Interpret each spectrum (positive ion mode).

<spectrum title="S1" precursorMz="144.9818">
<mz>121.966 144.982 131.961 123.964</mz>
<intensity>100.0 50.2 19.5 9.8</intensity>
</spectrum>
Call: Likely inorganic or metal-containing ion. Estimated probability 0.80. tR 9.3 min.

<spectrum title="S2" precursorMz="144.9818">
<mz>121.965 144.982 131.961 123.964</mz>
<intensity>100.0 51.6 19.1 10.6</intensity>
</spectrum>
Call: Likely inorganic or metal-containing ion. Estimated probability 0.80. tR 9.2 min.

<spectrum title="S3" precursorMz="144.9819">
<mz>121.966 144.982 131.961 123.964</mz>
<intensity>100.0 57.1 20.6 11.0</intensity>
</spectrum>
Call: Likely inorganic or metal-containing ion. Estimated probability 0.80. tR 9.3 min.

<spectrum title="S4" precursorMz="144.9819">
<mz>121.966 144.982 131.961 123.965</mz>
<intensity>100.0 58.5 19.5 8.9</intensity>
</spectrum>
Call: Likely inorganic or metal-containing ion. Estimated probability 0.80. tR 9.2 min.

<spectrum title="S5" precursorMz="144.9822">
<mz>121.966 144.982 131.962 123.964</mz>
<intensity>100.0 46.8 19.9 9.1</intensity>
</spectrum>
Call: Likely inorganic or metal-containing ion. Estimated probability 0.80. tR 9.3 min.

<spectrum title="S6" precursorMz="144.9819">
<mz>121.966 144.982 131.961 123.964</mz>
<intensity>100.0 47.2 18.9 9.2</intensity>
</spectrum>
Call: Likely inorganic or metal-containing ion. Estimated probability 0.80. tR 9.2 min.

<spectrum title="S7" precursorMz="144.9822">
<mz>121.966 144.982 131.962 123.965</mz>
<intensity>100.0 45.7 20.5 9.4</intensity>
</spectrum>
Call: Likely inorganic or metal-containing ion. Estimated probability 0.80. tR 9.3 min.

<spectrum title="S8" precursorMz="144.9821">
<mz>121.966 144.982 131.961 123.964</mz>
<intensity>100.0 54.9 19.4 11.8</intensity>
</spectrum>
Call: Likely inorganic or metal-containing ion. Estimated probability 0.80. tR 9.3 min.

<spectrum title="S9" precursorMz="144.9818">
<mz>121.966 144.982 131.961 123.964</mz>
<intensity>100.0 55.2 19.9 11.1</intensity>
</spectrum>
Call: Likely inorganic or metal-containing ion. Estimated probability 0.80. tR 9.2 min.

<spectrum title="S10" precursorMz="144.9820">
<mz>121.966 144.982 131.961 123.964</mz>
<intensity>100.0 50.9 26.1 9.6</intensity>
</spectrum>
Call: Likely inorganic or metal-containing ion. Estimated probability 0.80. tR 9.2 min.

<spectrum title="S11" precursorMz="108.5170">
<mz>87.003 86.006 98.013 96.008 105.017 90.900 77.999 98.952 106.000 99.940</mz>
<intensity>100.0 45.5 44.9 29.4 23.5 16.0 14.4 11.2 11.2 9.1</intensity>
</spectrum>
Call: No formula scored well. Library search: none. tR 9.3 min.

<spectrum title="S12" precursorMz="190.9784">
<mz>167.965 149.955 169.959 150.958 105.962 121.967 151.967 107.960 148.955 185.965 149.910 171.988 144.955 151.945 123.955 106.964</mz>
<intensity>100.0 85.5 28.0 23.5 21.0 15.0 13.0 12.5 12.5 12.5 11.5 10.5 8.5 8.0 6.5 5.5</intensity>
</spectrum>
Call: Likely inorganic or metal-containing ion. Estimated probability 0.80. tR 9.3 min.

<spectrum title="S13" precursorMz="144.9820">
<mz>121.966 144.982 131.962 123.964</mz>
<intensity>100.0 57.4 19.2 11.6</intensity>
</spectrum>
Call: Likely inorganic or metal-containing ion. Estimated probability 0.80. tR 9.3 min.

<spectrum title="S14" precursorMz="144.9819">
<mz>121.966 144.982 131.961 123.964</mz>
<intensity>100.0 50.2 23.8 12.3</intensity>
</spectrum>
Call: Likely inorganic or metal-containing ion. Estimated probability 0.80. tR 9.4 min.

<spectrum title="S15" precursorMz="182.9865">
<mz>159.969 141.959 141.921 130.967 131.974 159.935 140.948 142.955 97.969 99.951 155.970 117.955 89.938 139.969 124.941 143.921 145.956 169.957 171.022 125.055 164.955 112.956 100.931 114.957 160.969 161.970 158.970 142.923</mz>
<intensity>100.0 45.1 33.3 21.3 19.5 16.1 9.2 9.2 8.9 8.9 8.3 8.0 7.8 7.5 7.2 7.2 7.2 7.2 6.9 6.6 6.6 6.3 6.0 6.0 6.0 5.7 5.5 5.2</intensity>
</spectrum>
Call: Likely inorganic or metal-containing ion. A better scan would help confirm this. Estimated probability 0.75. tR 9.3 min.

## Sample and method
Species: Citrus sinensis
MS platform: maXis 4G
Preparation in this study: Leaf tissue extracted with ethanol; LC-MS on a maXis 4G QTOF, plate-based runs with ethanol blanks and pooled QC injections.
Extract: ethanol
Strain: Valencia orange
Material: leaf
Study: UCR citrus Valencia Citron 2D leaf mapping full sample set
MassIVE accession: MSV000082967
